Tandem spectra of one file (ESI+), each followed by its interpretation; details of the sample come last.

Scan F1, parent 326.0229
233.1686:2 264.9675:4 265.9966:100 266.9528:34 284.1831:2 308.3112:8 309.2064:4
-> Likely inorganic or metal-containing ion. This scan alone may not settle the call. Confidence 0.78. Observed at 81.4 min.

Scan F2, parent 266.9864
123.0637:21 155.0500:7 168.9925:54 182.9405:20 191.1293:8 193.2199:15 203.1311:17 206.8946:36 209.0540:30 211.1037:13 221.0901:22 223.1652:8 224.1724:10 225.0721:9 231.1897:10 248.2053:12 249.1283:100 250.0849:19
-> Likely inorganic or metal-containing ion. This scan alone may not settle the call. Confidence 0.78. Observed at 82.4 min.

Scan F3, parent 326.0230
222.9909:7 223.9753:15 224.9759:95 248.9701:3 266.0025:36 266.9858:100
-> Likely inorganic or metal-containing ion. Confidence 0.80. Observed at 82.4 min.

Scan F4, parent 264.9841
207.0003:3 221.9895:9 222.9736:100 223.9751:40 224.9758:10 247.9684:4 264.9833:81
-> Likely inorganic or metal-containing ion. Confidence 0.80. Observed at 81.4 min.

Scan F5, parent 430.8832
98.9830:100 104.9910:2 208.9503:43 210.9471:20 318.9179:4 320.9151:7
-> Likely inorganic or metal-containing ion. Confidence 0.80. Observed at 83.8 min.

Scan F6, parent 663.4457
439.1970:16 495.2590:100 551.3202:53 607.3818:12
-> Mass differences fit C4H8 to 607.3818. Ranked ion formulas (unconfirmed): C38H63O9+ (95% of fragment height). The first would be C38H62O9 as [M+H]+. Under C38H63O9+: main product ions: 607.3818 C34H55O9+, 551.3202 C30H47O9+, 495.2590 C26H39O9+, 439.1970 C22H31O9+. Observed at 82.0 min.

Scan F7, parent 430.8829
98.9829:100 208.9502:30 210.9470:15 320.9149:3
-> Likely inorganic or metal-containing ion. Confidence 0.80. Observed at 81.8 min.

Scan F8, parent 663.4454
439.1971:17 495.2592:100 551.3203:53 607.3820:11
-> Mass differences fit C4H8 to 607.3820. Ranked ion formulas (unconfirmed): C38H63O9+ (96% of fragment height). The first would be C38H62O9 as [M+H]+. Under C38H63O9+: assigned ions: 607.3820 C34H55O9+, 551.3203 C30H47O9+, 495.2592 C26H39O9+, 439.1971 C22H31O9+. Observed at 81.0 min.

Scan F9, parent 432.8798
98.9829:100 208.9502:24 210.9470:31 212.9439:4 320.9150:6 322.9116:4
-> Likely inorganic or metal-containing ion. Confidence 0.80. Observed at 80.5 min.

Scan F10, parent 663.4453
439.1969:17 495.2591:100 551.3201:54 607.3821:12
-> Mass differences fit C4H8 to 607.3821. Ranked ion formulas (unconfirmed): C38H63O9+ (100% of fragment height). The first would be C38H62O9 as [M+H]+. Under C38H63O9+: fragments: 607.3821 C34H55O9+, 551.3201 C30H47O9+, 495.2591 C26H39O9+, 439.1969 C22H31O9+. Observed at 83.0 min.

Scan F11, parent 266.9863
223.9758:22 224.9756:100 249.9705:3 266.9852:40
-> Likely inorganic or metal-containing ion. Confidence 0.80. Observed at 81.4 min.

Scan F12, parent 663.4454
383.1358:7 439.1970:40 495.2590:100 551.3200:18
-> Ranked ion formulas (unconfirmed): C38H63O9+ (100% of fragment height). The first would be C38H62O9 as [M+H]+. Under C38H63O9+: fragments: 551.3200 C30H47O9+, 495.2590 C26H39O9+, 439.1970 C22H31O9+, 383.1358 C18H23O9+. Observed at 84.1 min.

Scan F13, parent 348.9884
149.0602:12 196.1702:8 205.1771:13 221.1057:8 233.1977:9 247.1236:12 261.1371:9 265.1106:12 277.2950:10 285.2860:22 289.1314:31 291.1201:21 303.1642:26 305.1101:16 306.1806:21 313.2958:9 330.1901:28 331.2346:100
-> Likely inorganic or metal-containing ion. This scan alone may not settle the call. Confidence 0.78. Observed at 83.9 min.

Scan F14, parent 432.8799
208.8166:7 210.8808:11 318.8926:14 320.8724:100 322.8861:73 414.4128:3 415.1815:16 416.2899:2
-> Likely inorganic or metal-containing ion. This scan alone may not settle the call. Confidence 0.76. Observed at 82.6 min.

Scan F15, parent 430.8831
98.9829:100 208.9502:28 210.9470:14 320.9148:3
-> Likely inorganic or metal-containing ion. Confidence 0.80. Observed at 80.8 min.

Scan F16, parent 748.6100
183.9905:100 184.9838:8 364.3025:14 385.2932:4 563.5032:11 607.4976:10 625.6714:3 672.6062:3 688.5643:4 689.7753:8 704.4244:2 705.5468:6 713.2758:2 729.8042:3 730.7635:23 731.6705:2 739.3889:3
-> Ion formula probably C45H82NO7+. This scan alone may not settle the call. Much of the strong signal is not assigned to this ion. Observed at 80.6 min.

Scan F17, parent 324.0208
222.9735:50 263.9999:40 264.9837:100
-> Mass differences fit C2H4O2 to 263.9999. Ranked ion formulas (unconfirmed): C10H14NO7S2+ (100% of fragment height); C13H11ClN3O3S+ (100% of fragment height). Observed at 83.5 min.

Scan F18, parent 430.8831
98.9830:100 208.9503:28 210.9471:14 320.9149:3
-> Likely inorganic or metal-containing ion. Confidence 0.80. Observed at 82.8 min.

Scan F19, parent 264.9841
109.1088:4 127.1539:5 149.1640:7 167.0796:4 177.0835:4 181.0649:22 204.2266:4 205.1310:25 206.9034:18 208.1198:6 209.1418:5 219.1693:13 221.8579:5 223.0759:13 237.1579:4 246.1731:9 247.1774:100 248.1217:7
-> Likely inorganic or metal-containing ion. This scan alone may not settle the call. Confidence 0.78. Observed at 82.5 min.

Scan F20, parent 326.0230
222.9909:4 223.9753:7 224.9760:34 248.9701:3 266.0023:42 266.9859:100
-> Likely inorganic or metal-containing ion. Confidence 0.80. Observed at 83.4 min.

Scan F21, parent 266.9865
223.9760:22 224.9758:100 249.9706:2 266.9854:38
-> Likely inorganic or metal-containing ion. Confidence 0.80. Observed at 83.4 min.

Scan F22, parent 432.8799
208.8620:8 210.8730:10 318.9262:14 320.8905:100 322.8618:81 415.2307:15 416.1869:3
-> Likely inorganic or metal-containing ion. This scan alone may not settle the call. Confidence 0.78. Observed at 83.5 min.

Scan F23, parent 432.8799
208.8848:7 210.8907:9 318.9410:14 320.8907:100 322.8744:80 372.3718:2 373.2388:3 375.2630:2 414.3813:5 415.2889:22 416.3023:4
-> Likely inorganic or metal-containing ion. This scan alone may not settle the call. Confidence 0.78. Observed at 81.6 min.

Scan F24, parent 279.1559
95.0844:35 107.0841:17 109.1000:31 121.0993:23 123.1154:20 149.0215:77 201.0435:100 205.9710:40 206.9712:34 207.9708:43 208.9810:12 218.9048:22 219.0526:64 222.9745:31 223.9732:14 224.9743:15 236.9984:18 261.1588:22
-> No confident match or formula. Observed at 83.8 min.

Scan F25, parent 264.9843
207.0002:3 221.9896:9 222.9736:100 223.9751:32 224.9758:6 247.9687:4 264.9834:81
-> Likely inorganic or metal-containing ion. Confidence 0.80. Observed at 83.5 min.

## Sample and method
Source: Homo sapiens
Acquired on: LTQ Orbitrap Velos
This injection: treatment: mock infection; time: 48 h; method: lipidomics LC-MS/MS, positive mode, C18 column, LTQ Orbitrap Velos; extract: MPLEx chloroform/methanol, organic phase (lipids); material: cultured lung cells, lipid extract; strain: Calu-3
Title: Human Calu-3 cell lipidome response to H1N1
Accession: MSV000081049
